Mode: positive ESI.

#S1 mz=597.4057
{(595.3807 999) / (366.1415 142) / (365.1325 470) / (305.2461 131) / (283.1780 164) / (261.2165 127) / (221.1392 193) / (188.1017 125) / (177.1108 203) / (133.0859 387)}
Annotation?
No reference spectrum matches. No formula scored well. Small ions: 133.0859 C6H13O3+. Retention 7.2 min.

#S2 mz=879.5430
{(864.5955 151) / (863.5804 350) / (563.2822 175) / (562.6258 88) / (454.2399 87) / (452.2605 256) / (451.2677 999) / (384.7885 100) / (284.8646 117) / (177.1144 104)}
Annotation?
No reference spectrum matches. No formula scored well. Retention 8.2 min.

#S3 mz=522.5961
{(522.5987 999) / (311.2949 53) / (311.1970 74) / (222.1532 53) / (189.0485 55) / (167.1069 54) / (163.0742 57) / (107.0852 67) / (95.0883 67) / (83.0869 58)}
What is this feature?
Ion formula probably C36H76N+. Retention 9.5 min.

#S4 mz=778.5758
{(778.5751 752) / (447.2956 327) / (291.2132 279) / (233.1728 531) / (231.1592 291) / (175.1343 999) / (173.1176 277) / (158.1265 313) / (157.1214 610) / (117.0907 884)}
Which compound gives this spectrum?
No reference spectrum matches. No formula scored well. Small ions: 173.1176 C9H17O3+, 117.0907 C6H13O2+. Retention 9.8 min.

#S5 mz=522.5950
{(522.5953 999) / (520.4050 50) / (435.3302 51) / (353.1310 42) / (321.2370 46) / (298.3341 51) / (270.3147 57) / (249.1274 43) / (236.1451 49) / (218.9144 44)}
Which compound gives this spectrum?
Ion formula probably C36H76N+. Retention 10.0 min.

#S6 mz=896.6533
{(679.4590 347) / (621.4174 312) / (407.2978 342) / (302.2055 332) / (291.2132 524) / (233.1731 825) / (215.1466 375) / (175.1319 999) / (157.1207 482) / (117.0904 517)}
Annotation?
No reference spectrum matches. No formula scored well. Retention 10.8 min.

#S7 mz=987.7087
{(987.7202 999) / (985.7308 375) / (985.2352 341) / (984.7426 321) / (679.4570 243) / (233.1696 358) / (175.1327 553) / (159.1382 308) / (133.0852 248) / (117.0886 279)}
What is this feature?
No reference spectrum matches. No formula scored well. Small ions: 159.1382 C9H19O2+. Retention 12.0 min.

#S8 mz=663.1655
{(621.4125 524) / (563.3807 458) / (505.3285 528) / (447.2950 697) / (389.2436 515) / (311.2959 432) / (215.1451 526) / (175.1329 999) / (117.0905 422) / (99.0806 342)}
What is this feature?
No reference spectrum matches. No formula scored well. Small ions: 99.0806 C6H11O+. Retention 12.0 min.

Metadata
Sample origin: Homo sapiens
Acquired on: maXis
Study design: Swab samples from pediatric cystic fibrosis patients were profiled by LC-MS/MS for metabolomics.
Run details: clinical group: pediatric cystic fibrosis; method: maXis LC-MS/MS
Title: Pediatric CF samples
